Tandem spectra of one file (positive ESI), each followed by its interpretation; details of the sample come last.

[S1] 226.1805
(90.9769 1000)
(226.1808 565) precursor
(180.1750 417) C12H22N+ (loss of CH2O2)
(100.1123 367) C6H14N+
(83.0858 260) C6H11+
(81.0703 224) C6H9+
(163.1486 201) C12H19+ (loss of CH5NO2)
(95.0858 193) C7H11+
(107.0858 148) C8H11+
(62.9823 148)
(121.1015 124) C9H13+
(97.1015 123) C7H13+
(69.0704 106) C5H9+
(194.1159 98)
-> Ion formula probably C13H24NO2+. Retention 756 s.

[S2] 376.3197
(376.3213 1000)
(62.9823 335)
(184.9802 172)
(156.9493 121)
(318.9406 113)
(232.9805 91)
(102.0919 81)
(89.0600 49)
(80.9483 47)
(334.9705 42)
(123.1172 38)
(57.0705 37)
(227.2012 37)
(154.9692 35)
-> By mass alone: 123.1172 C9H15+, 102.0919 C5H12NO+, 89.0600 C4H9O2+, 57.0705 C4H9+. No formula scored well. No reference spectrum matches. Retention 756 s.

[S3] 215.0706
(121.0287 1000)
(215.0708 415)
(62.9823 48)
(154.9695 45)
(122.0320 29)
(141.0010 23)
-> Tentatively 4,4'-Dihydroxybenzophenone, O=C(c1ccc(O)cc1)c1ccc(O)cc1 or a related isomer (C13H10O3, [M+H]+). Retention 756 s.
Structure candidates for C13H10O3 [M+H]+, most likely first: 0.10 4,4'-Dihydroxybenzophenone, O=C(c1ccc(O)cc1)c1ccc(O)cc1 | 0.10 Phenyl salicylate, O=C(Oc1ccccc1)c1ccccc1O | 0.08 2,4'-Dihydroxybenzophenone, O=C(c1ccc(O)cc1)c1ccccc1O | 0.03 2,2'-Dihydroxybenzophenone, O=C(c1ccccc1O)c1ccccc1O | 0.69 other

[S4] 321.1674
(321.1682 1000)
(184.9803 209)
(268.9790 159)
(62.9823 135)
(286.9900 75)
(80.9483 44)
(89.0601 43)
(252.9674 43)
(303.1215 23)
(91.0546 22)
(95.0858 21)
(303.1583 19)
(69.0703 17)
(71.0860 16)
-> By mass alone: 95.0858 C7H11+, 91.0546 C7H7+, 89.0601 C4H9O2+, 71.0860 C5H11+, 69.0703 C5H9+. Commonly read as 89.0601 (polyethylene glycol unit), though other structures fit. No formula scored well. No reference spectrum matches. Retention 757 s.

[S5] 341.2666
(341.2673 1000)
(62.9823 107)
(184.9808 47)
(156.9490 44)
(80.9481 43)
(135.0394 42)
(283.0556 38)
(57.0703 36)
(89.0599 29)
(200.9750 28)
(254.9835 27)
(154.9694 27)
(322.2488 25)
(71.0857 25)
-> By mass alone: 89.0599 C4H9O2+, 71.0857 C5H11+, 57.0703 C4H9+. Commonly read as 89.0599 (polyethylene glycol unit), though other structures fit. No formula scored well. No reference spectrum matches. Retention 757 s.

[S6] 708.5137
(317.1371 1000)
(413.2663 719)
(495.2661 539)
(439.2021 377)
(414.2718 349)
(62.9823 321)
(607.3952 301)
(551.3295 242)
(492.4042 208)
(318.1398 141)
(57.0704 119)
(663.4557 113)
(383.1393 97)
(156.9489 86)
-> Precursor loses C2H7N to 663.4557. By mass alone: 57.0704 C4H9+. No formula scored well. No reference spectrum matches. Retention 758 s.

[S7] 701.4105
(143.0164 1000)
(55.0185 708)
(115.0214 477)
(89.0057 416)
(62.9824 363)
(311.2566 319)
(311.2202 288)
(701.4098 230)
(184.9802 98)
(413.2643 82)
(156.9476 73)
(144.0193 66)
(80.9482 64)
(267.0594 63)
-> Ion formula probably C42H63KO4P+. Another ion of the same compound would help confirm this. Much of the strong signal is not assigned to this ion. Retention 758 s.

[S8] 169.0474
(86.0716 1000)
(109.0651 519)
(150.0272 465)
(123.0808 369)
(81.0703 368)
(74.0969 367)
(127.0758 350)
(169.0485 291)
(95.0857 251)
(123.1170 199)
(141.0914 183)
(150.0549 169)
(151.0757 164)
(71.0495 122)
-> Ion formula probably C6H10NaO4+. The call may need more than this one scan. Retention 760 s.

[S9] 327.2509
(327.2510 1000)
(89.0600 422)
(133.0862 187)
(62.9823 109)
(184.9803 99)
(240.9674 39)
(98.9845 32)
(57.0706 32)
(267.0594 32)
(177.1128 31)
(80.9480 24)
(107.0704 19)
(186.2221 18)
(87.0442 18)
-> By mass alone: 89.0600 C4H9O2+, 57.0706 C4H9+. Commonly read as 89.0600 (polyethylene glycol unit), though other structures fit. Formula candidates: C19H35O4+ (score 0.10, explains 49%). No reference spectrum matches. Retention 760 s.

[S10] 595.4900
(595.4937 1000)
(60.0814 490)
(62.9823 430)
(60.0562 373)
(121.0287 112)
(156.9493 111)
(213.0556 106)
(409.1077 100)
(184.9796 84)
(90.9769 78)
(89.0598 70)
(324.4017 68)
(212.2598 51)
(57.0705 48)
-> By mass alone: 89.0598 C4H9O2+, 60.0814 C3H10N+, 57.0705 C4H9+. No formula scored well. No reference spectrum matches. Retention 761 s.

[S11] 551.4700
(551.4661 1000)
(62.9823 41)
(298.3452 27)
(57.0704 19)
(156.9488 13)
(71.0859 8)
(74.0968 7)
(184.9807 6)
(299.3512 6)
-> By mass alone: 74.0968 C4H12N+, 71.0859 C5H11+, 57.0704 C4H9+. No formula scored well. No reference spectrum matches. Retention 761 s.

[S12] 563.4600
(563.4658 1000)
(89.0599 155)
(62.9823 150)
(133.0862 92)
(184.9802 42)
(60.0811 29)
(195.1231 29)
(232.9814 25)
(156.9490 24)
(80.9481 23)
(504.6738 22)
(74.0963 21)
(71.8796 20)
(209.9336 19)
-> By mass alone: 89.0599 C4H9O2+, 74.0963 C4H12N+, 60.0811 C3H10N+. Commonly read as 89.0599 (polyethylene glycol unit), though other structures fit. No formula scored well. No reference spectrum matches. Retention 762 s.

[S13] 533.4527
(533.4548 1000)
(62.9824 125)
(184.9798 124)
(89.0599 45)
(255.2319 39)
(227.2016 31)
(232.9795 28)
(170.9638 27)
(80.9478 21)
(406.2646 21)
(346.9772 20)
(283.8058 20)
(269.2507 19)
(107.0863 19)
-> By mass alone: 107.0863 C8H11+, 89.0599 C4H9O2+. Commonly read as 89.0599 (polyethylene glycol unit), though other structures fit. No formula scored well. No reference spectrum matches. Retention 763 s.

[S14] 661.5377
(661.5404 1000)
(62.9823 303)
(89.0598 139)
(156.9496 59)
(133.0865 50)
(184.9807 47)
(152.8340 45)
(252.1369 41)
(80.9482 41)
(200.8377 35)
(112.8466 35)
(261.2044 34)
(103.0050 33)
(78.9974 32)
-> Ion formula probably C39H74NaO6+. Retention 763 s.

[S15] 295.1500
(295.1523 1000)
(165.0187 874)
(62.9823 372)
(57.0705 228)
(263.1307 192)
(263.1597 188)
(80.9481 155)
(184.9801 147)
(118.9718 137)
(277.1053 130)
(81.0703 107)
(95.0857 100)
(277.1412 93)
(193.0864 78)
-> Precursor loses H2O to 277.1412. By mass alone: 95.0857 C7H11+, 81.0703 C6H9+, 57.0705 C4H9+. No formula scored well. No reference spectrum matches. Retention 763 s.

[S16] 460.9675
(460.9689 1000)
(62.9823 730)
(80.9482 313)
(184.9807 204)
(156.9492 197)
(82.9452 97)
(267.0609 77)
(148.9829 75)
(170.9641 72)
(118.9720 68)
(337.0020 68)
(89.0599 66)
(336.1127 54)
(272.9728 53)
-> Reads as inorganic or metal-containing ion. Retention 764 s.

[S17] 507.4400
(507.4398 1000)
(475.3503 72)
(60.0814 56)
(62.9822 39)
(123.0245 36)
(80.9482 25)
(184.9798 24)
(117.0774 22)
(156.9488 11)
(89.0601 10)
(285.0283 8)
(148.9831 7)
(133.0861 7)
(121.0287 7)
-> By mass alone: 89.0601 C4H9O2+, 60.0814 C3H10N+. No formula scored well. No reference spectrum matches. Retention 765 s.

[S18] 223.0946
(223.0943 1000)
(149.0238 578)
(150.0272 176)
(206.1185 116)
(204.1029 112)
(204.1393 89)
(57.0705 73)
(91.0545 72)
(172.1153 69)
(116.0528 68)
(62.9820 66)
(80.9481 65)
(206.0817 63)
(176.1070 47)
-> By mass alone: 57.0705 C4H9+. No formula scored well. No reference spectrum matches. Retention 765 s.

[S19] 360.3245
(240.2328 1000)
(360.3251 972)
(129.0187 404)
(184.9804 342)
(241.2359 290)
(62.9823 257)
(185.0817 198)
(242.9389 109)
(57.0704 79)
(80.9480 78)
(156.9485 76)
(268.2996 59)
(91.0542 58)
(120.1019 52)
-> By mass alone: 120.1019 C5H14NO2+, 91.0542 C7H7+, 57.0704 C4H9+. No formula scored well. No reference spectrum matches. Retention 766 s.

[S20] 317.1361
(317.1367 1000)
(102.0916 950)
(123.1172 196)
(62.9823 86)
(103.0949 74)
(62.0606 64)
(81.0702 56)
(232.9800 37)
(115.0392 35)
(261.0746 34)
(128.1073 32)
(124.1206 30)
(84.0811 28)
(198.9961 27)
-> By mass alone: 123.1172 C9H15+, 81.0702 C6H9+, 62.0606 C2H8NO+. No formula scored well. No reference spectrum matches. Retention 766 s.

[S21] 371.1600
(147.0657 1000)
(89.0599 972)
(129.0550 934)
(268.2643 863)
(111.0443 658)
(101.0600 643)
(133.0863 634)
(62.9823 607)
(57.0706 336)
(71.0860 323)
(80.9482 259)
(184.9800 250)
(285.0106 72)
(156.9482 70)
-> By mass alone: 89.0599 C4H9O2+, 71.0860 C5H11+, 57.0706 C4H9+. Commonly read as 89.0599 (polyethylene glycol unit), though other structures fit. Formula candidates: C20H23N2O5+ (score 0.28, explains 62%). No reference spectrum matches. Retention 767 s.

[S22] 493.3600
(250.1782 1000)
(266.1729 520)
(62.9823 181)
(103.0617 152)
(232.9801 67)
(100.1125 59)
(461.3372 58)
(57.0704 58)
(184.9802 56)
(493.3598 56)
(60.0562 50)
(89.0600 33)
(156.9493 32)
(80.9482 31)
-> By mass alone: 100.1125 C6H14N+, 57.0704 C4H9+. No formula scored well. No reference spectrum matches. Retention 768 s.

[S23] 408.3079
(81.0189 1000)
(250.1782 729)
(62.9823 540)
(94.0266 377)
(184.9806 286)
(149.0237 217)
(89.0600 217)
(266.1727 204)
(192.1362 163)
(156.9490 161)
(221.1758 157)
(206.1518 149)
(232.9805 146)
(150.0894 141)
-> By mass alone: 89.0600 C4H9O2+. Commonly read as 89.0600 (polyethylene glycol unit), though other structures fit. No formula scored well. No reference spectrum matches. Retention 768 s.

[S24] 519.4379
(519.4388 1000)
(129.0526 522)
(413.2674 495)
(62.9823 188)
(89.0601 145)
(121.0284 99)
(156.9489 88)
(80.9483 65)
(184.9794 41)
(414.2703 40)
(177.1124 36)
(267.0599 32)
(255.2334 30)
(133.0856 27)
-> By mass alone: 89.0601 C4H9O2+. Commonly read as 89.0601 (polyethylene glycol unit), though other structures fit. No formula scored well. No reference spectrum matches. Retention 768 s.

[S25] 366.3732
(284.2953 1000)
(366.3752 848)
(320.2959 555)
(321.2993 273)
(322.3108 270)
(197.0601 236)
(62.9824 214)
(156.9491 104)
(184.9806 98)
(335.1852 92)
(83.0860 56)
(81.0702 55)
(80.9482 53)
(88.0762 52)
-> C24H48NO+; most likely C24H47NO as [M+H]+. No structure assigned. Retention 769 s.

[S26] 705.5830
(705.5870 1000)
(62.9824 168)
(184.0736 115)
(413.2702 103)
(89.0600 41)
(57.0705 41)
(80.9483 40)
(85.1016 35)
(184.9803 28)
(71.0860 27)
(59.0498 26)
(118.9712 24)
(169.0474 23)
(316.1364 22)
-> By mass alone: 89.0600 C4H9O2+, 85.1016 C6H13+, 71.0860 C5H11+, 59.0498 C3H7O+, 57.0705 C4H9+. Commonly read as 89.0600 (polyethylene glycol unit), though other structures fit. No formula scored well. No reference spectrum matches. Retention 770 s.

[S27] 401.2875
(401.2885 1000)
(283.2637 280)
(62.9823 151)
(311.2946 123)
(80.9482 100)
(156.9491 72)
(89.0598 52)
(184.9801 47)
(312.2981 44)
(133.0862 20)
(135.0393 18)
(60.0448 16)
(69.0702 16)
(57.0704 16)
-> By mass alone: 89.0598 C4H9O2+, 69.0702 C5H9+, 60.0448 C2H6NO+, 57.0704 C4H9+. Commonly read as 89.0598 (polyethylene glycol unit), though other structures fit. No formula scored well. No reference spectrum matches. Retention 770 s.

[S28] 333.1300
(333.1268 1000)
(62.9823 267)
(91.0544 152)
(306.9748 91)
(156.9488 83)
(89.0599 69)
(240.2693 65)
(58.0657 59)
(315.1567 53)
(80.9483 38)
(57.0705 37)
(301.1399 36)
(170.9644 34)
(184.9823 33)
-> By mass alone: 91.0544 C7H7+, 89.0599 C4H9O2+, 58.0657 C3H8N+, 57.0705 C4H9+. Commonly read as 91.0544 (benzyl or tropylium), 89.0599 (polyethylene glycol unit), though other structures fit. No formula scored well. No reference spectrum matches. Retention 771 s.

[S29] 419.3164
(149.0238 1000) C8H5O3+
(71.0860 780) C5H11+
(85.1015 438) C6H13+
(57.0705 378) C4H9+
(184.9804 171)
(62.9823 137)
(107.0494 123) C7H7O+
(80.9482 61)
(156.9488 57)
(242.9390 56)
(244.9352 24)
(167.0336 21)
-> C26H43O4+; most likely C26H42O4 as [M+H]+. No structure assigned. Class: Benzene and substituted derivatives. Retention 771 s.
Structure candidates for C26H42O4 [M+H]+, most likely first: 0.30 Diisononyl phthalate, CC(C)CCCCCCOC(=O)c1ccccc1C(=O)OCCCCCCC(C)C | 0.05 Bis(3,5,5-trimethylhexyl) phthalate, CC(CCOC(=O)c1ccccc1C(=O)OCCC(C)CC(C)(C)C)CC(C)(C)C | 0.03 bis(2,4-dimethylheptyl) benzene-1,2-dicarboxylate, CCCC(C)CC(C)COC(=O)c1ccccc1C(=O)OCC(C)CC(C)CCC | 0.62 other

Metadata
Instrument: Q Exactive
Sample: run type: blank; method: reverse phase C18, positive ESI, Q Exactive
Dataset: ABX 3D Mouse Plates 1-16
